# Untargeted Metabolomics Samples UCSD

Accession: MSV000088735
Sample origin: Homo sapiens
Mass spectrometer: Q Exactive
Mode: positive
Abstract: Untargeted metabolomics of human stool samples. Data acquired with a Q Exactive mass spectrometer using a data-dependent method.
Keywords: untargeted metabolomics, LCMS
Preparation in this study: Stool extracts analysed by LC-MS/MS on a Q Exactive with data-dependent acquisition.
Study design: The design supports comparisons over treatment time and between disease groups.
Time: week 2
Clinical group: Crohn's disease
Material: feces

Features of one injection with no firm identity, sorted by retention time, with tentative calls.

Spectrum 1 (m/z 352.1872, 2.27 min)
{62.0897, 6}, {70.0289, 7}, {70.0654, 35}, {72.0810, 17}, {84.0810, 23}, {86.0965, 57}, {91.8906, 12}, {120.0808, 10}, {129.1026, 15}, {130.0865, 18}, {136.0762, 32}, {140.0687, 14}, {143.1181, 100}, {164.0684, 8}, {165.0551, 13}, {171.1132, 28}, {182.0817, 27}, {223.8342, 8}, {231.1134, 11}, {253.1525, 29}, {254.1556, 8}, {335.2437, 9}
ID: [M+H]+ of C17H25N3O5; a weak lead is Gly-Leu-Tyr, CC(C)CC(NC(=O)CN)C(=O)NC(Cc1ccc(O)cc1)C(=O)O or something close to it.
Peak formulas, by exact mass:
70.0289 C3H4NO+
70.0654 C4H8N+
72.0810 C4H10N+
84.0810 C5H10N+
86.0965 C5H12N+
120.0808 C8H10N+
129.1026 C6H13N2O+
130.0865 C6H12NO2+
136.0762 C8H10NO+
143.1181 C7H15N2O+
165.0551 C9H9O3+
171.1132 C8H15N2O2+
182.0817 C9H12NO3+
231.1134 C13H15N2O2+
Chance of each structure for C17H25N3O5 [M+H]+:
Gly-Leu-Tyr, CC(C)CC(NC(=O)CN)C(=O)NC(Cc1ccc(O)cc1)C(=O)O: 0.15
Gly-Ile-Tyr, CCC(C)C(NC(=O)CN)C(=O)NC(Cc1ccc(O)cc1)C(=O)O: 0.11
other: 0.74

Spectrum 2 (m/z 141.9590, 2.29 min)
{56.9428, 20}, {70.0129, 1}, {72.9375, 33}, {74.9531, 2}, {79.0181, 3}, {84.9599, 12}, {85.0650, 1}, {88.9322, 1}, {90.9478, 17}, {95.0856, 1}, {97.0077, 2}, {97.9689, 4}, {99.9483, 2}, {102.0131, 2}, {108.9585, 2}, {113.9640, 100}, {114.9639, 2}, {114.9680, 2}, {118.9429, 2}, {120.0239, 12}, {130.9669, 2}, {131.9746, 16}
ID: Likely inorganic or metal-containing ion.

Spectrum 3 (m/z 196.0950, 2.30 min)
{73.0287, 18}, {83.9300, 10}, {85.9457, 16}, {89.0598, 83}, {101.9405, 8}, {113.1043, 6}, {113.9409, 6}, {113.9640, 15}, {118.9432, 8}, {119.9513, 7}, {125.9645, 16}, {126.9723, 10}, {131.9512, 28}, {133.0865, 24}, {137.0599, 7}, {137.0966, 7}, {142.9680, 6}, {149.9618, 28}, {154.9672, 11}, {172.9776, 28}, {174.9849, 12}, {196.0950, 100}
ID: Ion formula C8H15NNaO3+; adduct and structure open. Another ion of the same compound would help confirm this.

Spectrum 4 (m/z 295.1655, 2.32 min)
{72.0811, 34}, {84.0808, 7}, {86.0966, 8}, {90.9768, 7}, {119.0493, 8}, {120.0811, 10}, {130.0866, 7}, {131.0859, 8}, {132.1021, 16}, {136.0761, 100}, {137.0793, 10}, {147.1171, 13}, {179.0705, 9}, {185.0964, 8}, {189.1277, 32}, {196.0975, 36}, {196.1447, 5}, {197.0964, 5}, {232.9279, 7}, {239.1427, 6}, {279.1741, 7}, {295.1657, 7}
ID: Ion C15H23N2O4+, likely [M+H]+ of C15H22N2O4; structure open. Class: Carboxylic acids and derivatives.
Peak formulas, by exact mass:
72.0811 C4H10N+
84.0808 C5H10N+
86.0966 C5H12N+
119.0493 C8H7O+
120.0811 C8H10N+
130.0866 C6H12NO2+
131.0859 C10H11+
132.1021 C6H14NO2+
136.0761 C8H10NO+
147.1171 C11H15+
179.0705 C10H11O3+
185.0964 C13H13O+
189.1277 C13H17O+
196.0975 C10H14NO3+ (loss of C5H9NO)
197.0964 C14H13O+ (loss of CH10N2O3)
295.1657 C15H23N2O4+ (precursor)
Chance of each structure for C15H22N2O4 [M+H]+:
COC(=O)C(Cc1ccc(O)cc1)NC(=O)C(N)C(C)C: 0.53
other: 0.47

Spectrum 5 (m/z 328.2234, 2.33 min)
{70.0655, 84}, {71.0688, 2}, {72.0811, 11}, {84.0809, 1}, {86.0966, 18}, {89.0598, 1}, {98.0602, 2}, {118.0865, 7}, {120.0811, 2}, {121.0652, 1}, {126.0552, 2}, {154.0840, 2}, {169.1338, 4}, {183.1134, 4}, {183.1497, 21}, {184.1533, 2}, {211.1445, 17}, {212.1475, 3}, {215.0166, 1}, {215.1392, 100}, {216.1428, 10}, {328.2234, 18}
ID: [M+H]+ of C16H29N3O4; a weak lead is CCC(C)C(NC(=O)C1CCCN1C(=O)C(N)C(C)C)C(=O)O or something close to it.
Peak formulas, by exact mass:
70.0655 C4H8N+
72.0811 C4H10N+
86.0966 C5H12N+
118.0865 C5H12NO2+
169.1338 C9H17N2O+
183.1497 C10H19N2O+
211.1445 C11H19N2O2+
215.1392 C10H19N2O3+
328.2234 C16H30N3O4+ (precursor)
Chance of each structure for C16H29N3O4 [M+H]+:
Ile-Pro-Val, CCC(C)C(N)C(=O)N1CCCC1C(=O)NC(C(=O)O)C(C)C: 0.28
Leu-Pro-Val, CC(C)CC(N)C(=O)N1CCCC1C(=O)NC(C(=O)O)C(C)C: 0.10
CCC(C)C(NC(=O)C1CCCN1C(=O)C(N)C(C)C)C(=O)O: 0.03
other: 0.59

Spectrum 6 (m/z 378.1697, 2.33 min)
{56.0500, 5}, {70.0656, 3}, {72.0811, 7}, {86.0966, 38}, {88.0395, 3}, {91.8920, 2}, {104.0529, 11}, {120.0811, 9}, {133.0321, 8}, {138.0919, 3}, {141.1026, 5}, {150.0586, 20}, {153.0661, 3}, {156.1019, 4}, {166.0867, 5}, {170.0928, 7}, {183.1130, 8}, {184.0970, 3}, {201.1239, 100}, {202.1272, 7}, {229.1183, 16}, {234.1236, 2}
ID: [M+H]+ of C15H27N3O6S; a weak lead is Asp-Leu-Met, CSCCC(NC(=O)C(CC(C)C)NC(=O)C(N)CC(=O)O)C(=O)O or something close to it. Class: Polypeptides.
Peak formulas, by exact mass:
56.0500 C3H6N+
72.0811 C4H10N+
86.0966 C5H12N+
104.0529 C4H10NS+
120.0811 C8H10N+
133.0321 C5H9O2S+
141.1026 C7H13N2O+
150.0586 C5H12NO2S+
166.0867 C9H12NO2+
170.0928 C7H12N3O2+
183.1130 C9H15N2O2+
201.1239 C9H17N2O3+
229.1183 C10H17N2O4+
Chance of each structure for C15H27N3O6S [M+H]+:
Asp-Leu-Met, CSCCC(NC(=O)C(CC(C)C)NC(=O)C(N)CC(=O)O)C(=O)O: 0.18
Asp-Ile-Met, CCC(C)C(NC(=O)C(N)CC(=O)O)C(=O)NC(CCSC)C(=O)O: 0.05
other: 0.77

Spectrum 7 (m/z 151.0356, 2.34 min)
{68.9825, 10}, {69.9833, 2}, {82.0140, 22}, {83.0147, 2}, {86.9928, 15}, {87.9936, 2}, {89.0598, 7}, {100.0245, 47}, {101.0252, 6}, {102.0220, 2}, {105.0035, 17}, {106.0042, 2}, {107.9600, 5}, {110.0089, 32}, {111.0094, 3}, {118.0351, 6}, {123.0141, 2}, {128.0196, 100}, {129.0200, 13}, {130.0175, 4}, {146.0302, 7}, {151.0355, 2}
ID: Reads as magnesium adduct ion (MgC5H7N2O2+).

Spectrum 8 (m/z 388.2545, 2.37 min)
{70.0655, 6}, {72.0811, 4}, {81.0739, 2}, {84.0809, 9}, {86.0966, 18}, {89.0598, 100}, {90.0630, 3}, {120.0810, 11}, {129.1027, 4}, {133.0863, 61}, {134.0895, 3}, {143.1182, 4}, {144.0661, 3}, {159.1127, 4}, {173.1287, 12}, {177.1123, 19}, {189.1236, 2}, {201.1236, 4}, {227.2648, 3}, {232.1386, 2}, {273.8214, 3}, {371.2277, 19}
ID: Likely Octaethylene glycol, OCCOCCOCCOCCOCCOCCOCCOCCO (C16H34O9, [M+NH4]+). Class: Organooxygen compounds.
Peak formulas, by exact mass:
89.0598 C4H9O2+ (*CCOCCO)
133.0863 C6H13O3+ (*CCOCCOCCO)
177.1123 C8H17O4+ (*CCOCCOCCOCCO)
371.2277 C16H35O9+ (loss of NH3)
Chance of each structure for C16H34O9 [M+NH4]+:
Octaethylene glycol, OCCOCCOCCOCCOCCOCCOCCOCCO: 0.88
other: 0.12

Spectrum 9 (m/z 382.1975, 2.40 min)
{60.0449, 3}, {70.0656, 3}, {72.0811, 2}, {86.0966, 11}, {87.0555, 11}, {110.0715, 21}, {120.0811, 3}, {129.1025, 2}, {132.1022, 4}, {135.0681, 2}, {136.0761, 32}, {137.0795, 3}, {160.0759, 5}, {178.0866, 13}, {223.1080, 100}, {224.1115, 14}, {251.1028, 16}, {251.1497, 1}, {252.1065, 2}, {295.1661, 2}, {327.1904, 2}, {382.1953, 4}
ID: [M+H]+ of C18H27N3O6; a weak lead is Ser-Tyr-Ile, CCC(C)C(NC(=O)C(Cc1ccc(O)cc1)NC(=O)C(N)CO)C(=O)O or something close to it. Class: Polypeptides.
Peak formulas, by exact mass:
86.0966 C5H12N+
87.0555 C3H7N2O+
110.0715 C5H8N3+
132.1022 C6H14NO2+
136.0761 C8H10NO+
160.0759 C10H10NO+
178.0866 C10H12NO2+
223.1080 C11H15N2O3+
251.1028 C12H15N2O4+
382.1953 C18H28N3O6+ (precursor)
Chance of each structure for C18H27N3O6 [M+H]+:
Ser-Tyr-Ile, CCC(C)C(NC(=O)C(Cc1ccc(O)cc1)NC(=O)C(N)CO)C(=O)O: 0.18
Ser-Tyr-Leu, CC(C)CC(NC(=O)C(Cc1ccc(O)cc1)NC(=O)C(N)CO)C(=O)O: 0.13
other: 0.69

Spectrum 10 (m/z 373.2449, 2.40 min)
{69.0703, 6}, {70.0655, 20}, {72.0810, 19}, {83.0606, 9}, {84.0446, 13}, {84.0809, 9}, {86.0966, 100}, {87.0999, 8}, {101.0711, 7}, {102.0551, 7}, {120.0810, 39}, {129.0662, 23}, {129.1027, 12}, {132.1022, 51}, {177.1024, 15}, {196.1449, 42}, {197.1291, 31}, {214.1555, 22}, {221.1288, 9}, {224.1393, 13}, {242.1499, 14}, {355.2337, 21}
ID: [M+H]+ of C17H32N4O5; a weak lead is Gln-Leu-Ile, CCC(C)C(NC(=O)C(CC(C)C)NC(=O)C(N)CCC(N)=O)C(=O)O or something close to it.
Peak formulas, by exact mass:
69.0703 C5H9+
70.0655 C4H8N+
72.0810 C4H10N+
83.0606 C4H7N2+
84.0446 C4H6NO+
84.0809 C5H10N+
86.0966 C5H12N+
101.0711 C4H9N2O+
102.0551 C4H8NO2+
120.0810 C8H10N+
129.0662 C5H9N2O2+
129.1027 C6H13N2O+
132.1022 C6H14NO2+
177.1024 C10H13N2O+
196.1449 C10H18N3O+
197.1291 C10H17N2O2+
214.1555 C10H20N3O2+
224.1393 C11H18N3O2+
242.1499 C11H20N3O3+
355.2337 C17H31N4O4+ (loss of H2O)
Chance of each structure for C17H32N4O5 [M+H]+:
Gln-Ile-Leu, CCC(C)C(NC(=O)C(N)CCC(N)=O)C(=O)NC(CC(C)C)C(=O)O: 0.08
Gln-Leu-Ile, CCC(C)C(NC(=O)C(CC(C)C)NC(=O)C(N)CCC(N)=O)C(=O)O: 0.05
Gln-Leu-Leu, CC(C)CC(NC(=O)C(CC(C)C)NC(=O)C(N)CCC(N)=O)C(=O)O: 0.05
other: 0.82

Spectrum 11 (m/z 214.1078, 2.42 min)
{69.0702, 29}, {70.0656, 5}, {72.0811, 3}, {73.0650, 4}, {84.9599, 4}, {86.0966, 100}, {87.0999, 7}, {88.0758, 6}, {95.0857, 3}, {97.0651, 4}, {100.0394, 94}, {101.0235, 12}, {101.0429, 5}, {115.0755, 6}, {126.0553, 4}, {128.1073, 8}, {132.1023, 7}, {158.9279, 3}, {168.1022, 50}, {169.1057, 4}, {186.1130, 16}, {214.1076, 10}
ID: Likely 2-(3-carboxypropanoylamino)-3-methylpentanoic acid, CCC(C)C(NC(=O)CCC(=O)O)C(=O)O or a close isomer (C10H17NO5, [M+H-H2O]+). Class: Carboxylic acids and derivatives.
Peak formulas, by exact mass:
69.0702 C5H9+
70.0656 C4H8N+
86.0966 C5H12N+
88.0758 C4H10NO+
100.0394 C4H6NO2+
101.0235 C4H5O3+
115.0755 C6H11O2+ (loss of C4H5NO2)
126.0553 C6H8NO2+ (loss of C4H8O2)
128.1073 C7H14NO+ (loss of C3H2O3)
132.1023 C6H14NO2+ (loss of C4H2O2)
168.1022 C9H14NO2+ (loss of CH2O2)
186.1130 C9H16NO3+ (loss of CO)
214.1076 C10H16NO4+ (precursor)
Chance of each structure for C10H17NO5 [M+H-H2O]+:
2-(3-carboxypropanoylamino)-3-methylpentanoic acid, CCC(C)C(NC(=O)CCC(=O)O)C(=O)O: 0.83
N-succinyl-leucine, CC(C)CC(NC(=O)CCC(=O)O)C(=O)O: 0.06
other: 0.11

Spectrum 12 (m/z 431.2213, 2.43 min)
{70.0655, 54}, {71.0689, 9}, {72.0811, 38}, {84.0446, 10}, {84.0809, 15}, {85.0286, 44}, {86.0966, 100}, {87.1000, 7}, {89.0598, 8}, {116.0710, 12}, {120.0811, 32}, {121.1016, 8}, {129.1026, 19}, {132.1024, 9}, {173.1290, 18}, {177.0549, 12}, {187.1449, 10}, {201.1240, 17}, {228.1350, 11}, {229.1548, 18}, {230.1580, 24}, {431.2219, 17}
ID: Ion formula probably C20H35N2O6S+. The call may need more than this one scan.
Peak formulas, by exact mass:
70.0655 C4H8N+
72.0811 C4H10N+
84.0446 C4H6NO+
84.0809 C5H10N+
85.0286 C4H5O2+
86.0966 C5H12N+
89.0598 C4H9O2+
116.0710 C5H10NO2+
120.0811 C8H10N+
121.1016 C9H13+
129.1026 C6H13N2O+
132.1024 C6H14NO2+
173.1290 C8H17N2O2+
177.0549 C10H9O3+
187.1449 C9H19N2O2+
201.1240 C9H17N2O3+
229.1548 C11H21N2O3+
230.1580 C12H24NOS+
431.2219 C20H35N2O6S+ (precursor)

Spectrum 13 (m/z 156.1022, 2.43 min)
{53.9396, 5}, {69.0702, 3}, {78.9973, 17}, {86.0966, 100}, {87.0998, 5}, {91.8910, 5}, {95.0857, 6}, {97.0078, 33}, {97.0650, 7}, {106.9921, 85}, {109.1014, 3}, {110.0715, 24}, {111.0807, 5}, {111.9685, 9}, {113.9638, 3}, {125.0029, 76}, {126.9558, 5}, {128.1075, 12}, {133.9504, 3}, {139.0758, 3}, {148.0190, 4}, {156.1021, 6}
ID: Ion formula C8H14NO2+; adduct and structure open. This scan alone may not settle the call. Much of the strong signal is not assigned to this ion.

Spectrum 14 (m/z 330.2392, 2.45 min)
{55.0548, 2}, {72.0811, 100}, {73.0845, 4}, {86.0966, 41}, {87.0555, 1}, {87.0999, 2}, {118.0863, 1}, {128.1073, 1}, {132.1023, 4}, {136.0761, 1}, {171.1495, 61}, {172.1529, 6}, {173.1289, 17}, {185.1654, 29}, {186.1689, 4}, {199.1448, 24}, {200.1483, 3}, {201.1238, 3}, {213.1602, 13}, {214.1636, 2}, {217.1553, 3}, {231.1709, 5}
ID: [M+H]+ of C16H31N3O4; a weak lead is Val-Val-Ile, CCC(C)C(NC(=O)C(NC(=O)C(N)C(C)C)C(C)C)C(=O)O or something close to it. Class: Polypeptides.
Peak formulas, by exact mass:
72.0811 C4H10N+
86.0966 C5H12N+
132.1023 C6H14NO2+
171.1495 C9H19N2O+
173.1289 C8H17N2O2+
185.1654 C10H21N2O+
199.1448 C10H19N2O2+
213.1602 C11H21N2O2+
231.1709 C11H23N2O3+ (loss of C5H9NO)
Chance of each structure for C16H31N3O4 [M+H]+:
Val-Val-Ile, CCC(C)C(NC(=O)C(NC(=O)C(N)C(C)C)C(C)C)C(=O)O: 0.21
Val-Ile-Val, CCC(C)C(NC(=O)C(N)C(C)C)C(=O)NC(C(=O)O)C(C)C: 0.13
other: 0.66

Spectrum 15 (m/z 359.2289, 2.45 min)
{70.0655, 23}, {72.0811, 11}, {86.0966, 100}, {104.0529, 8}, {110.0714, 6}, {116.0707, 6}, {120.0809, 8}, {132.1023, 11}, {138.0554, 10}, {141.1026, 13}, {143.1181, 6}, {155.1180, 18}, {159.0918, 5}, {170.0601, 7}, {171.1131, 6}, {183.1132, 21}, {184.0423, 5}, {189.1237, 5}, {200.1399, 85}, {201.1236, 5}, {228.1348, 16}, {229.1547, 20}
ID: [M+H]+ of C16H30N4O5; a weak lead is Asn-Leu-Ile, CCC(C)C(NC(=O)C(CC(C)C)NC(=O)C(N)CC(N)=O)C(=O)O or something close to it. Class: Polypeptides.
Peak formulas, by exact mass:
70.0655 C4H8N+
72.0811 C4H10N+
86.0966 C5H12N+
110.0714 C5H8N3+
116.0707 C5H10NO2+
120.0809 C8H10N+
132.1023 C6H14NO2+
138.0554 C7H8NO2+
141.1026 C7H13N2O+
143.1181 C7H15N2O+
155.1180 C8H15N2O+
159.0918 C10H11N2+
170.0601 C11H8NO+
171.1131 C8H15N2O2+
183.1132 C9H15N2O2+
189.1237 C8H17N2O3+
200.1399 C9H18N3O2+
201.1236 C9H17N2O3+
228.1348 C10H18N3O3+
229.1547 C11H21N2O3+

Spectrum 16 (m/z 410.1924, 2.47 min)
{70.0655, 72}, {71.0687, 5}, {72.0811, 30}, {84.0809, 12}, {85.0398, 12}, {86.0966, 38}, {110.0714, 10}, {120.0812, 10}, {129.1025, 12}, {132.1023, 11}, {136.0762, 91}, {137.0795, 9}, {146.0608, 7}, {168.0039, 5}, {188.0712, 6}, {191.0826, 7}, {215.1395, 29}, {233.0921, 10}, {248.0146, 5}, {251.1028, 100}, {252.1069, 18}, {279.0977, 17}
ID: [M+H]+ of C19H27N3O7; a weak lead is Asp-Tyr-Ile, CCC(C)C(NC(=O)C(Cc1ccc(O)cc1)NC(=O)C(N)CC(=O)O)C(=O)O or something close to it.
Peak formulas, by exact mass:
70.0655 C4H8N+
72.0811 C4H10N+
84.0809 C5H10N+
85.0398 C3H5N2O+
86.0966 C5H12N+
110.0714 C5H8N3+
120.0812 C8H10N+
129.1025 C6H13N2O+
132.1023 C6H14NO2+
136.0762 C8H10NO+
146.0608 C9H8NO+
188.0712 C11H10NO2+
191.0826 C10H11N2O2+
215.1395 C10H19N2O3+
233.0921 C12H13N2O3+
251.1028 C12H15N2O4+
279.0977 C13H15N2O5+

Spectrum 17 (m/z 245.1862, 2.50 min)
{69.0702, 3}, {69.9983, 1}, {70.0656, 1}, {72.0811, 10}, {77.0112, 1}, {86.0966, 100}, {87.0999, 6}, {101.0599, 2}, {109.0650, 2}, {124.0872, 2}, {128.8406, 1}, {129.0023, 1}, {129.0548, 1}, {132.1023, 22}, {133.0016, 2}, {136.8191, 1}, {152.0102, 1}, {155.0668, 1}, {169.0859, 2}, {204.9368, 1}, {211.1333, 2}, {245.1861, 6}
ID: [M+H]+ of C12H24N2O3; a weak lead is H-Leu-Ile-OH, CCC(C)C(NC(=O)C(N)CC(C)C)C(=O)O or something close to it. Class: Carboxylic acids and derivatives.
Peak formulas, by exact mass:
72.0811 C4H10N+
86.0966 C5H12N+
132.1023 C6H14NO2+
245.1861 C12H25N2O3+ (precursor)
Chance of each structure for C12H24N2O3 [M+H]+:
Isoleucylisoleucine, CCC(C)C(N)C(=O)NC(C(=O)O)C(C)CC: 0.06
Leucylleucine, CC(C)CC(N)C(=O)NC(CC(C)C)C(=O)O: 0.05
H-Leu-Ile-OH, CCC(C)C(NC(=O)C(N)CC(C)C)C(=O)O: 0.05
H-Ile-Leu-OH, CCC(C)C(N)C(=O)NC(CC(C)C)C(=O)O: 0.04
other: 0.80

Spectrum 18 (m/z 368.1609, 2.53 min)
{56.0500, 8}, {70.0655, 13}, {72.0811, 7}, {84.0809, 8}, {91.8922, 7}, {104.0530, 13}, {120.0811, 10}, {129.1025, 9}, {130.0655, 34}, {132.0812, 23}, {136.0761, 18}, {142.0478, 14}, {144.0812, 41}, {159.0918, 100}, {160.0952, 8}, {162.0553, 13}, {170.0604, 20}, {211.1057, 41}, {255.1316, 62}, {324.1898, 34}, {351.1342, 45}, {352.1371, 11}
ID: Likely Tryptophyltyrosine, NC(Cc1c[nH]c2ccccc12)C(=O)NC(Cc1ccc(O)cc1)C(=O)O or a close isomer (C20H21N3O4, [M+H]+). Class: Carboxylic acids and derivatives.
Peak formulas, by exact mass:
56.0500 C3H6N+
70.0655 C4H8N+
72.0811 C4H10N+
84.0809 C5H10N+
120.0811 C8H10N+
129.1025 C6H13N2O+
130.0655 C9H8N+
132.0812 C9H10N+
136.0761 C8H10NO+
144.0812 C10H10N+
159.0918 C10H11N2+
162.0553 C9H8NO2+
170.0604 C11H8NO+
351.1342 C20H19N2O4+ (loss of NH3)
Chance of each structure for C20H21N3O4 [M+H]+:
Tryptophyltyrosine, NC(Cc1c[nH]c2ccccc12)C(=O)NC(Cc1ccc(O)cc1)C(=O)O: 0.72
other: 0.28

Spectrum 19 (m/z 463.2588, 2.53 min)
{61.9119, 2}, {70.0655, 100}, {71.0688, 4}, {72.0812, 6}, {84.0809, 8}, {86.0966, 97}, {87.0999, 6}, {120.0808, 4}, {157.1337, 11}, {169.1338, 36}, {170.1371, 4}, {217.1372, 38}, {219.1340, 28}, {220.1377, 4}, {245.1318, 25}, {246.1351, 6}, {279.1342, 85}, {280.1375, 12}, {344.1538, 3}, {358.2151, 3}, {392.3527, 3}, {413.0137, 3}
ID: Ion C20H39N4O6S+, likely [M+H]+ of C20H38N4O6S; structure open. Class: Carboxylic acids and derivatives. This scan alone may not settle the call.
Peak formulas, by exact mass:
70.0655 C4H8N+
72.0812 C4H10N+
84.0809 C5H10N+
86.0966 C5H12N+
157.1337 C8H17N2O+
169.1338 C9H17N2O+
217.1372 C10H21N2OS+
219.1340 C9H19N2O4+
245.1318 C11H21N2O2S+

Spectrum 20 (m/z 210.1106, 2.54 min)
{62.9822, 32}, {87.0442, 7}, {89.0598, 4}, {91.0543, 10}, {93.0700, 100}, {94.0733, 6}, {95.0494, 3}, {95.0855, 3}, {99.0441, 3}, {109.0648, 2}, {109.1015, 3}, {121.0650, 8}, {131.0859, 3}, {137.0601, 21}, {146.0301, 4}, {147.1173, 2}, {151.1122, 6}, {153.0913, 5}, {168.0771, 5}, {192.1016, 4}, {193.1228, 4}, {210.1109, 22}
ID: Ion C9H17NNaO3+, likely [M+Na]+ of C9H17NO3; structure open. Another ion of the same compound would help confirm this.
Peak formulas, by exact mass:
87.0442 C4H7O2+
89.0598 C4H9O2+
91.0543 C7H7+
93.0700 C7H9+
121.0650 C8H9O+ (loss of CH8NNaO2)
137.0601 C8H9O2+ (loss of CH8NNaO)
153.0913 C9H13O2+ (loss of H4NNaO)
210.1109 C9H17NNaO3+ (precursor)

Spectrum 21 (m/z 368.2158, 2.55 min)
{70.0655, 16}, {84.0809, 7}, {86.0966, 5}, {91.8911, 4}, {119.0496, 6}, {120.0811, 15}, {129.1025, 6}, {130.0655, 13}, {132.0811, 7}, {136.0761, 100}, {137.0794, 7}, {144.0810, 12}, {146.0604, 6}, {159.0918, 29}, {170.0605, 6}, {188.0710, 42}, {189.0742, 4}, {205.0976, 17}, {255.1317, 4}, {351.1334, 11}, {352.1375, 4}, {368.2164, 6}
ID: Ion formula probably C16H31N3NaO5+. This scan alone may not settle the call.
Peak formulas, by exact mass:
70.0655 C4H8N+
84.0809 C5H10N+
86.0966 C5H12N+
119.0496 C8H7O+
120.0811 C8H10N+
129.1025 C6H13N2O+
130.0655 C9H8N+
132.0811 C9H10N+
136.0761 C8H10NO+
144.0810 C10H10N+
146.0604 C9H8NO+
159.0918 C10H11N2+
170.0605 C11H8NO+
188.0710 C11H10NO2+
255.1317 C10H20N2NaO4+
368.2164 C16H31N3NaO5+ (precursor)

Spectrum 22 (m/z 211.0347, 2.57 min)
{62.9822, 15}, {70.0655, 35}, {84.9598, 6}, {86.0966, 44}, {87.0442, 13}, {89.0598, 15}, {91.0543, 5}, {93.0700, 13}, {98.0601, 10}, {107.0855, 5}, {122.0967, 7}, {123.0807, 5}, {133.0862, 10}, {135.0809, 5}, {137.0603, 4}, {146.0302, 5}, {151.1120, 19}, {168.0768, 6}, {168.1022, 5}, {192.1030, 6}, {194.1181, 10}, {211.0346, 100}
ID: Small ions: 91.0543 C7H7+, 89.0598 C4H9O2+.
